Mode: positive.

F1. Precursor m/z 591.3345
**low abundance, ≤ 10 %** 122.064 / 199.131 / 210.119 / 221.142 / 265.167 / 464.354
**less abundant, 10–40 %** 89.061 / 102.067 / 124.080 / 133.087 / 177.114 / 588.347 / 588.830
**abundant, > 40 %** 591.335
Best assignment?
Tentative composition C27H52NaO12+. This ion alone may not settle the call. Eluted at 4.2 min.

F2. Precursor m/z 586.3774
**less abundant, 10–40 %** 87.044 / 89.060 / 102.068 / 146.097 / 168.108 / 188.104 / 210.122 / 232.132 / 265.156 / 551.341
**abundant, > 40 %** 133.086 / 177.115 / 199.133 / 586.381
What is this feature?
Tentative composition C27H56NO12+. This scan alone may not settle the call. Confidence 0.78. Eluted at 4.2 min.
Fragment ions: 87.044 C4H7O2+; 89.060 C4H9O2+; 177.115 C11H15NO+•; 199.133 C11H19O3+; 232.132 C14H18NO2+; 551.341 C27H51O11+ loss of H2O + NH3; 586.381 C27H56NO12+ precursor

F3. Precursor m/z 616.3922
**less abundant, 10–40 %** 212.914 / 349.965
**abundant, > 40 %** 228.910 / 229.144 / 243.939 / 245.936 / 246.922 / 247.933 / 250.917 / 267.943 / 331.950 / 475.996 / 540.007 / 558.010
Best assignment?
Tentative composition C28H58NO13+. This scan alone may not settle the call. Much of the strong signal is not assigned to this ion. Eluted at 4.2 min.

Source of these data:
Organism or sample type: Homo sapiens
Mass spectrometer: maXis impact HD
Method: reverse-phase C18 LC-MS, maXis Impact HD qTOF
Extract: 90% ethanol-water
Material: stool (fecal swab)
Data set: American Gut Phase 1 - Metabolomics
Tags: human, stool, fecal, metabolome
